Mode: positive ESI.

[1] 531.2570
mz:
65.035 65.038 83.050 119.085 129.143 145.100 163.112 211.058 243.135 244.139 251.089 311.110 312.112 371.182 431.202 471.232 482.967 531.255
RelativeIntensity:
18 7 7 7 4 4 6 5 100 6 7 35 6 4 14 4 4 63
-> Fragments with one fitting formula: 163.112 C11H15O+, 119.085 C9H11+, 65.038 C5H5+. tR 4.1 min.

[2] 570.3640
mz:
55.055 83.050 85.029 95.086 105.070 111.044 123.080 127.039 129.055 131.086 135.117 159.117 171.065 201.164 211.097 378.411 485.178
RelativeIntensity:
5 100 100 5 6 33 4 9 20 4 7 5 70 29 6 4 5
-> Fragments with one fitting formula: 159.117 C12H15+, 129.055 C6H9O3+, 127.039 C6H7O3+, 111.044 C6H7O2+, 105.070 C8H9+, 95.086 C7H11+, 85.029 C4H5O2+, 83.050 C5H7O+. tR 4.3 min.

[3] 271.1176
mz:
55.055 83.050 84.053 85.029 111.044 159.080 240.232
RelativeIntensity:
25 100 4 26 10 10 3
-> Fragments with one fitting formula: 111.044 C6H7O2+, 85.029 C4H5O2+, 83.050 C5H7O+. tR 4.3 min.

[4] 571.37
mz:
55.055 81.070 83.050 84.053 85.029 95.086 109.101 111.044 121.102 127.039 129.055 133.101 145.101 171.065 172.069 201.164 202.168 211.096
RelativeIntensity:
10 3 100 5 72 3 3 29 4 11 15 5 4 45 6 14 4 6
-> Fragments with one fitting formula: 171.065 C8H11O4+, 129.055 C6H9O3+, 127.039 C6H7O3+, 111.044 C6H7O2+, 85.029 C4H5O2+, 83.050 C5H7O+. tR 4.3 min.

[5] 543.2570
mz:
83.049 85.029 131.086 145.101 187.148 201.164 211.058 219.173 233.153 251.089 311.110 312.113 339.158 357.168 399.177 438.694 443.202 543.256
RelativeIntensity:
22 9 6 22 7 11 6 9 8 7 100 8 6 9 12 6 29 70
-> Fragments with one fitting formula: 145.101 C11H13+, 131.086 C10H11+, 85.029 C4H5O2+, 83.049 C5H7O+. tR 4.3 min.

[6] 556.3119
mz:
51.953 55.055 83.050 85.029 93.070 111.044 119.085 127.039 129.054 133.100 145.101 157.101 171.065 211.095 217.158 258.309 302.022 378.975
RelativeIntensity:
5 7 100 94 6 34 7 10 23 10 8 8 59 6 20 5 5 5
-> Fragments with one fitting formula: 157.101 C12H13+, 145.101 C11H13+, 129.054 C6H9O3+, 127.039 C6H7O3+, 119.085 C9H11+, 111.044 C6H7O2+, 85.029 C4H5O2+, 83.050 C5H7O+. tR 4.7 min.

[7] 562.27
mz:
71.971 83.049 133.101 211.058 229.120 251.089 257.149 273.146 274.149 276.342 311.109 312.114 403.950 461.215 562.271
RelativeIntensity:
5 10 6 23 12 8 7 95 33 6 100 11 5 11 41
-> Fragments with one fitting formula: 83.049 C5H7O+. tR 4.7 min.

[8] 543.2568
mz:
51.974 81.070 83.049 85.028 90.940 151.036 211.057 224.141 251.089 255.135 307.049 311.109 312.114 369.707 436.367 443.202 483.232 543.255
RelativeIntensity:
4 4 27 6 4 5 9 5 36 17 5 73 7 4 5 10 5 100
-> Fragments with one fitting formula: 85.028 C4H5O2+, 83.049 C5H7O+, 81.070 C6H9+. tR 4.8 min.

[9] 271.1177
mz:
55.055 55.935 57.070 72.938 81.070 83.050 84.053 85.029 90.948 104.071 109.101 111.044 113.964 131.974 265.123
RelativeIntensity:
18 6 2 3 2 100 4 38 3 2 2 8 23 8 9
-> Fragments with one fitting formula: 111.044 C6H7O2+, 85.029 C4H5O2+, 83.050 C5H7O+. tR 4.8 min.

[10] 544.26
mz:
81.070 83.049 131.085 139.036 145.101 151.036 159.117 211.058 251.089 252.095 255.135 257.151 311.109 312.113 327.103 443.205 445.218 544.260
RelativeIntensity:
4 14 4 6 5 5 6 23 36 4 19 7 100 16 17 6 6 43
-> Fragments with one fitting formula: 159.117 C12H15+, 83.049 C5H7O+. tR 4.8 min.

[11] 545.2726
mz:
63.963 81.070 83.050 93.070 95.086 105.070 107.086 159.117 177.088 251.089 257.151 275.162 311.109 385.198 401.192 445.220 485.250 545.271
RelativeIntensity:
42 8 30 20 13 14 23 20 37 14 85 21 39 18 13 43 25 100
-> Fragments with one fitting formula: 159.117 C12H15+, 107.086 C8H11+, 105.070 C8H9+, 95.086 C7H11+, 93.070 C7H9+, 83.050 C5H7O+, 81.070 C6H9+. tR 4.9 min.

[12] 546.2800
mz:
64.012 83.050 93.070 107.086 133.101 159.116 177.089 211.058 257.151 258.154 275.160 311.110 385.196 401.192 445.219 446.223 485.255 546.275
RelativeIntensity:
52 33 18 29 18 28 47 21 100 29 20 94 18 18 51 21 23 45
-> Fragments with one fitting formula: 159.116 C12H15+, 107.086 C8H11+, 93.070 C7H9+, 83.050 C5H7O+. tR 4.9 min.

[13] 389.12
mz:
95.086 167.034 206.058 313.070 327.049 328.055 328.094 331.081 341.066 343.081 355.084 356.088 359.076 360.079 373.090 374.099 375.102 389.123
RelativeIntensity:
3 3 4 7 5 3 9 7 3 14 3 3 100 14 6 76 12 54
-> Likely metal adduct ion. Confidence 0.54. tR 5.2 min.

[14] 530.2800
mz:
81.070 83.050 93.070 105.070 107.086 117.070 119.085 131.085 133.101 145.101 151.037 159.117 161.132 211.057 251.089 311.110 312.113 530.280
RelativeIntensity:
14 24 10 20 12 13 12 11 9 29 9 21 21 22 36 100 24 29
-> Ion C28H42NaO8+, likely [M+Na]+ of C28H42O8; structure open. What was isolated is the M+1 isotope of that ion. Confidence 0.77. tR 5.2 min.

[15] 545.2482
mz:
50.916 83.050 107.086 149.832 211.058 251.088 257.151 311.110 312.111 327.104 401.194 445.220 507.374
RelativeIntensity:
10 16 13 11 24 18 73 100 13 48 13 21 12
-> Fragments with one fitting formula: 107.086 C8H11+, 83.050 C5H7O+. tR 5.3 min.

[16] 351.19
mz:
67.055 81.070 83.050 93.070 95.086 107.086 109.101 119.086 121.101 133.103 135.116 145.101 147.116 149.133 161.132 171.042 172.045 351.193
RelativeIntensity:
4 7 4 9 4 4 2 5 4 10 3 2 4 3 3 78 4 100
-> Fragments with one fitting formula: 119.086 C9H11+, 107.086 C8H11+, 95.086 C7H11+, 93.070 C7H9+, 81.070 C6H9+, 67.055 C5H7+. tR 5.3 min.

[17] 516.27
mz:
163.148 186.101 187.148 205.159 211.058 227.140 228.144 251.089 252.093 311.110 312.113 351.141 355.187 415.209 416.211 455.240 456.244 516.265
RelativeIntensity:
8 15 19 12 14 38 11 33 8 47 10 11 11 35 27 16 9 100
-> Fragments with one fitting formula: 163.148 C12H19+. tR 5.3 min.

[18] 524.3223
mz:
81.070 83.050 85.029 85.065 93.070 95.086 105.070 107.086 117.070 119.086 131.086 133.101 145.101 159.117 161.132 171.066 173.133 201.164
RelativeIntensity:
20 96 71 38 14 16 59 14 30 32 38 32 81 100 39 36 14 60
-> Fragments with one fitting formula: 171.066 C8H11O4+, 161.132 C12H17+, 159.117 C12H15+, 145.101 C11H13+, 131.086 C10H11+, 105.070 C8H9+, 85.029 C4H5O2+, 83.050 C5H7O+. tR 5.3 min.

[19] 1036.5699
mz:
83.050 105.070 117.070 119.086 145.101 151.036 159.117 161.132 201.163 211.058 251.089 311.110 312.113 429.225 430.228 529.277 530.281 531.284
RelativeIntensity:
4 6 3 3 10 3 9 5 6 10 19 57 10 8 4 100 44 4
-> Fragments with one fitting formula: 161.132 C12H17+, 159.117 C12H15+, 145.101 C11H13+, 105.070 C8H9+. tR 5.3 min.

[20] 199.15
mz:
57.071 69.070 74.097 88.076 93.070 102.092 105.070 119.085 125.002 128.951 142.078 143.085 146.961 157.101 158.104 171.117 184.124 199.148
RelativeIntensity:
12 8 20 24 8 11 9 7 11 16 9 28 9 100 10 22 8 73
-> Fragments with one fitting formula: 143.085 C11H11+, 119.085 C9H11+, 105.070 C8H9+, 93.070 C7H9+. tR 5.5 min.

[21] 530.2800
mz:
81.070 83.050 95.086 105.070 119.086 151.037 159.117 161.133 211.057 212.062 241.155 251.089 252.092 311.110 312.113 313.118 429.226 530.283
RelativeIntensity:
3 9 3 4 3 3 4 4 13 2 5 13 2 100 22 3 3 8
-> Ion C28H42NaO8+, likely [M+Na]+ of C28H42O8; structure open. Class: Prenol lipids. What was isolated is the M+1 isotope of that ion. Confidence 0.89. tR 5.7 min.

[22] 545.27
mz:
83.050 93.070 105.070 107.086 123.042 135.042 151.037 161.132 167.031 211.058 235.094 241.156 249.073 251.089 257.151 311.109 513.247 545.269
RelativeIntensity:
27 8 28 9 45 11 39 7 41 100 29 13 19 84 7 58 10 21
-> Fragments with one fitting formula: 161.132 C12H17+, 107.086 C8H11+, 105.070 C8H9+, 93.070 C7H9+, 83.050 C5H7O+. tR 5.8 min.

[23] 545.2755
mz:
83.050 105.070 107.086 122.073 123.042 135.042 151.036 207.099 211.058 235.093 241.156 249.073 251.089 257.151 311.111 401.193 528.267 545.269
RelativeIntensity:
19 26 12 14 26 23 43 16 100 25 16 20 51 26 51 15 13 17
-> Fragments with one fitting formula: 107.086 C8H11+, 105.070 C8H9+, 83.050 C5H7O+. tR 5.8 min.

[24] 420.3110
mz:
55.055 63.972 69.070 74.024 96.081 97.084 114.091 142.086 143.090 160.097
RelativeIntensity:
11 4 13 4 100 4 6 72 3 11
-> Fragments with one fitting formula: 160.097 C7H14NO3+, 142.086 C7H12NO2+, 114.091 C6H12NO+, 96.081 C6H10N+. tR 5.9 min.

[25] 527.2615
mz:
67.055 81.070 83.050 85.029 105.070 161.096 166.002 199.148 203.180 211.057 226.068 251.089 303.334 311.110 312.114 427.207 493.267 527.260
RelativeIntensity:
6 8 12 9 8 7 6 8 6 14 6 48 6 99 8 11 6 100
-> Fragments with one fitting formula: 105.070 C8H9+, 83.050 C5H7O+. tR 6.1 min.

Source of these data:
Organism or sample type: Euphorbiaceae
Mass spectrometer: Q-Exactive Plus
Preparation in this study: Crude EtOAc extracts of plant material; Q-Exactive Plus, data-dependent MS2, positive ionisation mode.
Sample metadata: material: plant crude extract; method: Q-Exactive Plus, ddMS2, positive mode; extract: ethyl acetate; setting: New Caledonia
Project: New Caledonian Euphorbiaceae part1
Repository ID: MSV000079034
